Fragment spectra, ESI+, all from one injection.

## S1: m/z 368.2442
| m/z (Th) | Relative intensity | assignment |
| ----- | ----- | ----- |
| 70.0655 | 422 | C4H8N+ |
| 72.0811 | 172 | C4H10N+ |
| 84.0810 | 341 | C5H10N+ |
| 86.0966 | 481 | C5H12N+ |
| 116.0707 | 270 | C5H10NO2+ |
| 120.0808 | 254 |  |
| 136.0618 | 185 |  |
| 142.0499 | 87 | C6H8NO3+ |
| 290.2101 | 191 | C18H28NO2+ (loss of C2H6O3) |
| 332.2220 | 1000 | C20H30NO3+ (loss of 2 H2O) |
| 333.2264 | 192 |  |
| 350.2330 | 879 | C20H32NO4+ (loss of H2O) |
| 351.2371 | 193 |  |
| 368.2438 | 672 | precursor |
Identity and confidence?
Ion C20H34NO5+, likely [M+H]+ of C20H33NO5; structure open. tR 157 s.
Structure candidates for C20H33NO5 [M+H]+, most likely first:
- CC1C(O)C=CC2CC(C(O)CCCCCCC(O)CC(=O)O)C=CN21 (in silico) 0.12
- none of these 0.88

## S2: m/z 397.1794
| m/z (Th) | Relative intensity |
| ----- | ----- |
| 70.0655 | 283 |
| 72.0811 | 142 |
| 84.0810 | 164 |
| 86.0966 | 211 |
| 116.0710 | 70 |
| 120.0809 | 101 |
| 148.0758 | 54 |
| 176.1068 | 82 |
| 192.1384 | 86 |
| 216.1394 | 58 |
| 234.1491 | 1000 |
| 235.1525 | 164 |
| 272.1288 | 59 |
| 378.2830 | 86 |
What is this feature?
By mass alone: 116.0710 C5H10NO2+, 86.0966 C5H12N+, 84.0810 C5H10N+, 72.0811 C4H10N+, 70.0655 C4H8N+. Possible markers: 86.0966 (leucine or isoleucine immonium), 84.0810 (lysine or pipecolate immonium), 70.0655 (proline immonium). Ranked ion formulas (unconfirmed): C19H29N2O5S+, score 0.20. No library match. tR 168 s.

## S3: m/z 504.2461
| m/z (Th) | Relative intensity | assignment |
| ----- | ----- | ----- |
| 70.0655 | 915 | C4H8N+ |
| 72.0811 | 362 | C4H10N+ |
| 84.0446 | 100 | C4H6NO+ |
| 84.0810 | 287 | C5H10N+ |
| 86.0966 | 1000 | C5H12N+ |
| 110.0714 | 98 | C5H8N3+ |
| 116.0709 | 184 | C5H10NO2+ |
| 120.0807 | 263 |  |
| 130.0650 | 125 | C9H8N+ |
| 132.1018 | 98 | C6H14NO2+ |
| 136.0758 | 139 | C8H10NO+ |
| 159.0919 | 412 | C10H11N2+ |
| 169.1341 | 120 | C9H17N2O+ |
| 197.1288 | 148 | C10H17N2O2+ |
Identity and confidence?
Ion C24H34N5O7+, likely [M+H]+ of C24H33N5O7; structure open. tR 170 s.

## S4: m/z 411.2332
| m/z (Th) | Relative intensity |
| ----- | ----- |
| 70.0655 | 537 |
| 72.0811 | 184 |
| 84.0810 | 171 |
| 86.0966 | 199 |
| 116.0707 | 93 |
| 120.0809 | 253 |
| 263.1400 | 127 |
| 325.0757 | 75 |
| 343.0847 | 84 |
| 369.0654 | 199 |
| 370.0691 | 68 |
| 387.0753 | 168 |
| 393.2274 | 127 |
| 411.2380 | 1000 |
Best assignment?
By mass alone: 116.0707 C5H10NO2+, 86.0966 C5H12N+, 84.0810 C5H10N+, 72.0811 C4H10N+, 70.0655 C4H8N+. Possible markers: 86.0966 (leucine or isoleucine immonium), 84.0810 (lysine or pipecolate immonium), 70.0655 (proline immonium). Ranked ion formulas (unconfirmed): C17H35N2O9+, score 0.09. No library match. tR 173 s.

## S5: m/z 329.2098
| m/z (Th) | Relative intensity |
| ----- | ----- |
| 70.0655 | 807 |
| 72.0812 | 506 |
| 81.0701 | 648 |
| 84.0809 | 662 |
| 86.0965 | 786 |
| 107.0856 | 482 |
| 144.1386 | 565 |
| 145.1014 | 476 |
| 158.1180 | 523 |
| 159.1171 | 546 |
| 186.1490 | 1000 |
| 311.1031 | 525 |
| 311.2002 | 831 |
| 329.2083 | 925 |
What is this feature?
Losses from the precursor: H2O to 311.2002. By mass alone: 159.1171 C12H15+, 145.1014 C11H13+, 107.0856 C8H11+, 86.0965 C5H12N+, 84.0809 C5H10N+, 81.0701 C6H9+, 72.0812 C4H10N+, 70.0655 C4H8N+. Possible markers: 86.0965 (leucine or isoleucine immonium), 84.0809 (lysine or pipecolate immonium), 70.0655 (proline immonium). Formula: undetermined. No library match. tR 175 s.

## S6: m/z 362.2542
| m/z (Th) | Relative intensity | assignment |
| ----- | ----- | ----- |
| 67.0547 | 224 | C5H7+ |
| 81.0701 | 417 | C6H9+ |
| 93.0702 | 211 | C7H9+ |
| 95.0857 | 290 | C7H11+ |
| 97.0650 | 340 | C6H9O+ |
| 107.0857 | 252 | C8H11+ |
| 109.0649 | 207 | C7H9O+ |
| 109.1012 | 260 | C8H13+ |
| 121.1014 | 371 | C9H13+ |
| 125.0962 | 214 | C8H13O+ |
| 137.0963 | 262 | C9H13O+ |
| 273.1847 | 458 | C18H25O2+ (loss of H11NO4) |
| 291.1954 | 1000 | C18H27O3+ (loss of H9NO3) |
| 309.2060 | 489 | C18H29O4+ (loss of 2 H2O + NH3) |
Which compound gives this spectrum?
Tentatively delta14-9-PhytoF, CCC(O)C=CC(O)C1CC(O)C(CCCCCCCC(=O)O)O1 or a related isomer (C18H32O6, [M+NH4]+). tR 181 s.
Structure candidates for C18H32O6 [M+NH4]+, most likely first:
- delta14-10-PhytoF, CCC(O)C=CC1OC(C(O)CCCCCCCC(=O)O)CC1O 0.13
- delta14-9-PhytoF, CCC(O)C=CC(O)C1CC(O)C(CCCCCCCC(=O)O)O1 0.09
- delta10-13-PhytoF, CCC1OC(C(O)C=CC(O)CCCCCCCC(=O)O)CC1O 0.04
- FA 18:2+4O, CCC(O)C1CC(O)C(C=CC(O)CCCCCCCC(=O)O)O1 0.04
- none of these 0.70

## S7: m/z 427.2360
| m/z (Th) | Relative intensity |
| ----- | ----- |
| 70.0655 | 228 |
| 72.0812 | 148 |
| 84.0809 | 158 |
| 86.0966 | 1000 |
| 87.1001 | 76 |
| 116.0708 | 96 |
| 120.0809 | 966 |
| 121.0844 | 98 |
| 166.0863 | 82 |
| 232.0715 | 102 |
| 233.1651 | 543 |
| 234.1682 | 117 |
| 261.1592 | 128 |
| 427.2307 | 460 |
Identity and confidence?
By mass alone: 116.0708 C5H10NO2+, 86.0966 C5H12N+, 84.0809 C5H10N+, 72.0812 C4H10N+, 70.0655 C4H8N+. Possible markers: 86.0966 (leucine or isoleucine immonium), 84.0809 (lysine or pipecolate immonium), 70.0655 (proline immonium). Formula: undetermined. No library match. tR 182 s.

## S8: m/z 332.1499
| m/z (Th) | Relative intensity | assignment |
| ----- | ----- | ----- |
| 67.0546 | 60 | C5H7+ |
| 81.0701 | 75 | C6H9+ |
| 93.0700 | 73 | C7H9+ |
| 95.0856 | 108 | C7H11+ |
| 105.0337 | 67 | C7H5O+ |
| 107.0494 | 64 | C7H7O+ |
| 121.1014 | 101 | C9H13+ |
| 135.1168 | 70 | C10H15+ (loss of C8H7NO5) |
| 149.0600 | 1000 | C9H9O2+ (loss of C9H13NO3) |
| 150.0633 | 100 |  |
| 159.0918 | 119 |  |
| 241.0974 | 91 |  |
| 277.2163 | 76 |  |
| 283.1075 | 127 |  |
Best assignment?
Ion formula probably C18H22NO5+. tR 183 s.

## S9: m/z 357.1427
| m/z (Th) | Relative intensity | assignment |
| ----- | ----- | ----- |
| 70.0655 | 153 | C4H8N+ |
| 72.0811 | 235 | C4H10N+ |
| 81.0701 | 145 | C6H9+ |
| 84.0810 | 244 | C5H10N+ |
| 86.0966 | 716 | C5H12N+ |
| 95.0491 | 149 | C6H7O+ |
| 109.0649 | 142 | C7H9O+ |
| 146.1179 | 175 | C7H16NO2+ |
| 185.1648 | 329 |  |
| 213.1598 | 205 |  |
| 281.1261 | 315 | C15H18N2NaO2+ (loss of C2H4O3) |
| 325.1160 | 1000 | C16H18N2NaO4+ (loss of CH4O) |
| 326.1189 | 233 |  |
| 357.1418 | 354 | precursor |
Which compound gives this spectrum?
Ion C17H22N2NaO5+, likely [M+Na]+ of C17H22N2O5; structure open. This ion alone may not settle the call. tR 184 s.

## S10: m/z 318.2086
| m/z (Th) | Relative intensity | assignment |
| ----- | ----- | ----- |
| 81.0702 | 434 | C6H9+ |
| 93.0700 | 267 | C7H9+ |
| 95.0856 | 512 | C7H11+ |
| 107.0857 | 268 | C8H11+ |
| 109.1013 | 322 | C8H13+ |
| 121.1012 | 389 | C9H13+ (loss of C7H19NO3S) |
| 123.1168 | 237 | C9H15+ (loss of C7H17NO3S) |
| 161.1328 | 240 | C12H17+ (loss of C4H15NO3S) |
| 163.1484 | 1000 | C12H19+ (loss of C4H13NO3S) |
| 187.1482 | 350 | C14H19+ (loss of C2H13NO3S) |
| 237.1851 | 207 | C15H25O2+ (loss of CH7NOS) |
| 283.1714 | 206 | C16H27O2S+ (loss of H2O + NH3) |
| 301.1833 | 378 | C16H29O3S+ (loss of NH3) |
| 318.2091 | 258 | precursor |
Annotation?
Ion C16H32NO3S+, likely [M+NH4]+ of C16H28O3S; structure open. tR 194 s.

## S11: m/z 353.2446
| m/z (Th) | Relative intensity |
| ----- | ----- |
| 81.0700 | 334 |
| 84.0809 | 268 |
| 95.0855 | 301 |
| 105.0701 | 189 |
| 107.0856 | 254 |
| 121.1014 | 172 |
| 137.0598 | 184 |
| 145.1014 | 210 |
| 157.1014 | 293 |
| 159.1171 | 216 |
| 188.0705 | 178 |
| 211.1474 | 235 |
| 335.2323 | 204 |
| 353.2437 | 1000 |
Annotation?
Ranked ion formulas (unconfirmed): C19H33N2O4+, score 0.86. If right, neutral C19H32N2O4, [M+H]+. If C19H33N2O4+: fragment formulas: 335.2323 C19H31N2O3+, 211.1474 C16H19+, 188.0705 C11H10NO2+, 159.1171 C12H15+, 157.1014 C12H13+, 145.1014 C11H13+, 137.0598 C8H9O2+, 121.1014 C9H13+, 107.0856 C8H11+, 105.0701 C8H9+, 95.0855 C7H11+, 84.0809 C5H10N+, 81.0700 C6H9+. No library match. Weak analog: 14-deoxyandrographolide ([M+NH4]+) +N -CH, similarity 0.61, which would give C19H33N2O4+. tR 203 s.

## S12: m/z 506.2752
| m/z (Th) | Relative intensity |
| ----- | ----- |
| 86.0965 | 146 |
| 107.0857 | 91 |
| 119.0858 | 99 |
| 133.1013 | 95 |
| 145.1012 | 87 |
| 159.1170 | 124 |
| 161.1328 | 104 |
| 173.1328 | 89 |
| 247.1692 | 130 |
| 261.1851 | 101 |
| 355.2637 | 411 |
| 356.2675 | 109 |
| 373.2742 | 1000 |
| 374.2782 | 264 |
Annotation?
By mass alone: 173.1328 C13H17+, 161.1328 C12H17+, 159.1170 C12H15+, 145.1012 C11H13+, 133.1013 C10H13+, 119.0858 C9H11+, 107.0857 C8H11+, 86.0965 C5H12N+. Formula: undetermined. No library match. tR 204 s.

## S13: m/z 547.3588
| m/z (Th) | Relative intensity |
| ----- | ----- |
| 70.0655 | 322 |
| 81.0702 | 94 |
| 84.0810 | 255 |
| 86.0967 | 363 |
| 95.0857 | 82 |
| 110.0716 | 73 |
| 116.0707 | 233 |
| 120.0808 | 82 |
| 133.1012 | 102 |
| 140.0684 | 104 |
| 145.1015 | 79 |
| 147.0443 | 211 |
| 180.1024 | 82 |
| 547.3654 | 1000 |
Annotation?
By mass alone: 145.1015 C11H13+, 133.1012 C10H13+, 116.0707 C5H10NO2+, 95.0857 C7H11+, 86.0967 C5H12N+, 84.0810 C5H10N+, 81.0702 C6H9+, 70.0655 C4H8N+. Possible markers: 86.0967 (leucine or isoleucine immonium), 84.0810 (lysine or pipecolate immonium), 70.0655 (proline immonium). Formula: undetermined. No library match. tR 209 s.

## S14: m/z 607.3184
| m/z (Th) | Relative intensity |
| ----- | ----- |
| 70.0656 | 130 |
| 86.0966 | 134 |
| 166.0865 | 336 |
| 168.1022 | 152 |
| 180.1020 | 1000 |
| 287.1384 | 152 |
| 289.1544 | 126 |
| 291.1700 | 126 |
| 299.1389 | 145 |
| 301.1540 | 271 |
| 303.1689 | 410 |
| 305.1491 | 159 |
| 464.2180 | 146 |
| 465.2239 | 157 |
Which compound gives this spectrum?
By mass alone: 86.0966 C5H12N+, 70.0656 C4H8N+. Formula: undetermined. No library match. tR 227 s.

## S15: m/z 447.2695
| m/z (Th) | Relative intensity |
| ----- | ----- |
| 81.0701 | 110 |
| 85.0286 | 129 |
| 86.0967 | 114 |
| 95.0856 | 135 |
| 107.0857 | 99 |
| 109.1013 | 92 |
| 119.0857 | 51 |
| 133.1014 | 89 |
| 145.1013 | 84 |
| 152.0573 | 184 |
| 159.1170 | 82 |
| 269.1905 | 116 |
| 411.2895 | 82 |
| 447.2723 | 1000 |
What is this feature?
By mass alone: 159.1170 C12H15+, 145.1013 C11H13+, 133.1014 C10H13+, 119.0857 C9H11+, 109.1013 C8H13+, 107.0857 C8H11+, 95.0856 C7H11+, 86.0967 C5H12N+, 85.0286 C4H5O2+, 81.0701 C6H9+. Possible markers: 86.0967 (leucine or isoleucine immonium). Formula: undetermined. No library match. tR 229 s.

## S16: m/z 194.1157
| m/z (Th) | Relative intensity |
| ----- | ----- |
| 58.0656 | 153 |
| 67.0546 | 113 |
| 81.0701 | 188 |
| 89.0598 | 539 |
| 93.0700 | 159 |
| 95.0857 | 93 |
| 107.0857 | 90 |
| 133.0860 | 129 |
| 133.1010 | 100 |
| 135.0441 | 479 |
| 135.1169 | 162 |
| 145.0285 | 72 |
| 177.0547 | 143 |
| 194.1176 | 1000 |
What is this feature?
By mass alone: 135.1169 C10H15+, 133.1010 C10H13+, 95.0857 C7H11+, 89.0598 C4H9O2+, 81.0701 C6H9+, 67.0546 C5H7+, 58.0656 C3H8N+. Possible markers: 89.0598 (polyethylene glycol unit). Formula: undetermined. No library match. tR 229 s.

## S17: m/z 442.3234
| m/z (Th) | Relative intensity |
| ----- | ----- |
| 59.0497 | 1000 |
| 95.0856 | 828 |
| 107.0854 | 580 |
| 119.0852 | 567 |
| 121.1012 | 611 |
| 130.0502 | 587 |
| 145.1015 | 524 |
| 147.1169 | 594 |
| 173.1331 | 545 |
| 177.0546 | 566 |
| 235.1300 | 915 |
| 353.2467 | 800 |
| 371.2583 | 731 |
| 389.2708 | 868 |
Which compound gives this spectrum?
By mass alone: 173.1331 C13H17+, 147.1169 C11H15+, 145.1015 C11H13+, 130.0502 C5H8NO3+, 121.1012 C9H13+, 119.0852 C9H11+, 107.0854 C8H11+, 95.0856 C7H11+, 59.0497 C3H7O+. Formula: undetermined. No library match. tR 230 s.

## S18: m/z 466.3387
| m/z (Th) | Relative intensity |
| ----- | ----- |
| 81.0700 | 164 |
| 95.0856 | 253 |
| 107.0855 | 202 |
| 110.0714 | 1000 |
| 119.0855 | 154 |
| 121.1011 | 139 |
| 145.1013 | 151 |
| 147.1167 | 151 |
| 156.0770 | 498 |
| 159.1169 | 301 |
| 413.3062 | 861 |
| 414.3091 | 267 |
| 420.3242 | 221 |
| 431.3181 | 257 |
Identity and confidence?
By mass alone: 159.1169 C12H15+, 147.1167 C11H15+, 145.1013 C11H13+, 121.1011 C9H13+, 119.0855 C9H11+, 107.0855 C8H11+, 95.0856 C7H11+, 81.0700 C6H9+. Formula: undetermined. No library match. tR 232 s.

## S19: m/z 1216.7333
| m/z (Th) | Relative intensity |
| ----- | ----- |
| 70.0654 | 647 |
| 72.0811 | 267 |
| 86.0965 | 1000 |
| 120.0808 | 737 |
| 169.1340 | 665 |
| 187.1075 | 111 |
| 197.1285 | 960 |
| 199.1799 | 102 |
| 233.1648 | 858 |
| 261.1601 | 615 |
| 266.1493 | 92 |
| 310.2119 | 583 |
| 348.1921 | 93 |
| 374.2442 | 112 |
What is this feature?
By mass alone: 86.0965 C5H12N+, 72.0811 C4H10N+, 70.0654 C4H8N+. Possible markers: 86.0965 (leucine or isoleucine immonium), 70.0654 (proline immonium). Formula: undetermined. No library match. tR 233 s.

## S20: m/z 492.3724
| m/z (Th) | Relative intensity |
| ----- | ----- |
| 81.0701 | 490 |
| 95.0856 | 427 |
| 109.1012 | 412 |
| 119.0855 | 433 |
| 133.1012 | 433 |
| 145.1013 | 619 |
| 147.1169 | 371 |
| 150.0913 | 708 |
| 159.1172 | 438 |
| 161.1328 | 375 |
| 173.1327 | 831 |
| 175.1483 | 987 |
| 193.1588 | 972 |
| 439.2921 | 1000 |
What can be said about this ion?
By mass alone: 173.1327 C13H17+, 161.1328 C12H17+, 159.1172 C12H15+, 147.1169 C11H15+, 145.1013 C11H13+, 133.1012 C10H13+, 119.0855 C9H11+, 109.1012 C8H13+, 95.0856 C7H11+, 81.0701 C6H9+. Formula: undetermined. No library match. tR 234 s.

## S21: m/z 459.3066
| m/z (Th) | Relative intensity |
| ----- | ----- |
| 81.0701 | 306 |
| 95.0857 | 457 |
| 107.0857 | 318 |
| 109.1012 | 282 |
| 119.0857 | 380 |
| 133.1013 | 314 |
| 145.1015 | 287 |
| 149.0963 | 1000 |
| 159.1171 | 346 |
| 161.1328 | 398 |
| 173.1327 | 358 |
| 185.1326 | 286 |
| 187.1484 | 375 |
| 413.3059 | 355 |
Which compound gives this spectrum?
By mass alone: 173.1327 C13H17+, 161.1328 C12H17+, 159.1171 C12H15+, 145.1015 C11H13+, 133.1013 C10H13+, 119.0857 C9H11+, 109.1012 C8H13+, 107.0857 C8H11+, 95.0857 C7H11+, 81.0701 C6H9+. Ranked ion formulas (unconfirmed): C23H43N2O7+, score 0.23. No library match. tR 241 s.

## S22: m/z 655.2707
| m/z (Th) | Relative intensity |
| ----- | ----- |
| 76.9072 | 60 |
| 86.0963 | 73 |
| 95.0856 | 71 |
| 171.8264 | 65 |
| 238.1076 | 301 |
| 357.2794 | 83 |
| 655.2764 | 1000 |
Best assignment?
By mass alone: 95.0856 C7H11+, 86.0963 C5H12N+. Possible markers: 86.0963 (leucine or isoleucine immonium). Formula: undetermined. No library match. tR 256 s.

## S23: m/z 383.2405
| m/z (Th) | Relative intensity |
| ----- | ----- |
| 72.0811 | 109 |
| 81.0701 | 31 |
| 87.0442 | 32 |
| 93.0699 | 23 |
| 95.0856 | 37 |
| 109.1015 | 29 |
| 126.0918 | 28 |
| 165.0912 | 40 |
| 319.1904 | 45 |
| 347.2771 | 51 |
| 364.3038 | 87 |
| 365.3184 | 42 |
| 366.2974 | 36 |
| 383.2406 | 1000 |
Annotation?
By mass alone: 126.0918 C7H12NO+, 109.1015 C8H13+, 95.0856 C7H11+, 93.0699 C7H9+, 87.0442 C4H7O2+, 81.0701 C6H9+, 72.0811 C4H10N+. Formula: undetermined. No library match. tR 259 s.

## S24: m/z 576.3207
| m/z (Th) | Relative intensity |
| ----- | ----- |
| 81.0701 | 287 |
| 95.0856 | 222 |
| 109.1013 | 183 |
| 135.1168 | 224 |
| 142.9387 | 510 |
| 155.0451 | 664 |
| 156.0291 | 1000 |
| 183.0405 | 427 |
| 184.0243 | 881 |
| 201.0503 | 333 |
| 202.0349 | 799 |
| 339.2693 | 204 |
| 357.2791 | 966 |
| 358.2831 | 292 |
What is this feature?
By mass alone: 155.0451 C6H7N2O3+, 135.1168 C10H15+, 109.1013 C8H13+, 95.0856 C7H11+, 81.0701 C6H9+. Formula: undetermined. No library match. tR 261 s.

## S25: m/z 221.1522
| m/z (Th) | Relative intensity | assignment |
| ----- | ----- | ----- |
| 58.0657 | 233 |  |
| 67.0547 | 89 | C5H7+ (loss of C9H14O2) |
| 81.0700 | 100 | C6H9+ (loss of C8H12O2) |
| 91.0542 | 91 | C7H7+ (loss of C7H14O2) |
| 93.0701 | 162 | C7H9+ (loss of C7H12O2) |
| 95.0858 | 130 | C7H11+ (loss of C7H10O2) |
| 109.1013 | 81 | C8H13+ (loss of C6H8O2) |
| 119.0492 | 232 | C8H7O+ (loss of C6H14O) |
| 121.1012 | 230 | C9H13+ (loss of C5H8O2) |
| 161.1328 | 109 | C12H17+ (loss of C2H4O2) |
| 163.0387 | 88 |  |
| 175.1490 | 85 | C13H19+ (loss of CH2O2) |
| 178.1228 | 244 |  |
| 221.1521 | 1000 | precursor |
Identity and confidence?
The ion is C14H21O2+. tR 262 s.

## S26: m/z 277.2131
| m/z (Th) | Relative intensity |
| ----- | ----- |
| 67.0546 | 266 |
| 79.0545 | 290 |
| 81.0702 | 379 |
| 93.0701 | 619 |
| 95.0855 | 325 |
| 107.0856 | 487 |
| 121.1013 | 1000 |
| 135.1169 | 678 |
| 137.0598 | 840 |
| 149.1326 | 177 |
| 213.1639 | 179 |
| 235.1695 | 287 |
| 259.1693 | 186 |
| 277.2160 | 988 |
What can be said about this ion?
By mass alone: 95.0855 C7H11+, 81.0702 C6H9+, 67.0546 C5H7+. Formula: undetermined. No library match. tR 263 s.

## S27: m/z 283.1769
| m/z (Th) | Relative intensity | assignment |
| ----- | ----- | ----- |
| 73.0287 | 161 | C3H5O2+ |
| 81.0703 | 181 | C6H9+ |
| 87.0442 | 90 | C4H7O2+ (loss of C8H20O5) |
| 89.0598 | 1000 | C4H9O2+ (loss of C8H18O5) |
| 95.0857 | 123 | C7H11+ (loss of C5H16O7) |
| 109.1013 | 86 | C8H13+ (loss of C4H14O7) |
| 121.1014 | 112 | C9H13+ (loss of C3H14O7) |
| 133.0862 | 369 | C6H13O3+ (loss of C6H14O4) |
| 133.1017 | 84 | C10H13+ (loss of C2H14O7) |
| 135.1171 | 46 | C10H15+ (loss of C2H12O7) |
| 177.1124 | 46 | C8H17O4+ (loss of C4H10O3) |
| 239.1499 | 231 | C10H23O6+ (loss of C2H4O) |
| 242.2837 | 50 |  |
| 265.2153 | 147 |  |
Best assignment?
[M+H]+ of C12H26O7; probably Hexaethylene glycol, OCCOCCOCCOCCOCCOCCO or a near isomer. tR 278 s.
Structure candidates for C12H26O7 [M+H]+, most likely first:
- Hexaethylene glycol, OCCOCCOCCOCCOCCOCCO 0.42
- none of these 0.58

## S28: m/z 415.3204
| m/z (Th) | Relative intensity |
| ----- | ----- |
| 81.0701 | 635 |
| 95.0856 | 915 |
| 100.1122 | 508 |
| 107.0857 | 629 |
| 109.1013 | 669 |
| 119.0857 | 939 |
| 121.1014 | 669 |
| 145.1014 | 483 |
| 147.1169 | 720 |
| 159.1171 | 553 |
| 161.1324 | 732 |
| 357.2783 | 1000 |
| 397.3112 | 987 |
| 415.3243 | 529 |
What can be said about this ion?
Losses from the precursor: H2O to 397.3112. By mass alone: 161.1324 C12H17+, 159.1171 C12H15+, 147.1169 C11H15+, 145.1014 C11H13+, 121.1014 C9H13+, 119.0857 C9H11+, 109.1013 C8H13+, 107.0857 C8H11+, 100.1122 C6H14N+, 95.0856 C7H11+, 81.0701 C6H9+. Formula: undetermined. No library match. tR 280 s.

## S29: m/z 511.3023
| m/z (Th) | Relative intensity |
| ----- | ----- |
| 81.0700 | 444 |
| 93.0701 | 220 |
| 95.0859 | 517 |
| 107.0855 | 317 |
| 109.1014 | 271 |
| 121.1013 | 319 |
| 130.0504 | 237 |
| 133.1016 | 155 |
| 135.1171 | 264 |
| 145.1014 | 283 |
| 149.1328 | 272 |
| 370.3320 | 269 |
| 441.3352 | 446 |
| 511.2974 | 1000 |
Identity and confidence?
By mass alone: 149.1328 C11H17+, 145.1014 C11H13+, 135.1171 C10H15+, 133.1016 C10H13+, 130.0504 C5H8NO3+, 121.1013 C9H13+, 109.1014 C8H13+, 107.0855 C8H11+, 95.0859 C7H11+, 93.0701 C7H9+, 81.0700 C6H9+. Formula: undetermined. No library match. tR 295 s.

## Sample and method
Source: Mus musculus
Acquired on: QExactive
Sample metadata: material: feces; strain: DBA/2J; time: 1 week
Study: Mouse Paroxetine administration
Keywords: fecal metabolome, paroxetine, mouse
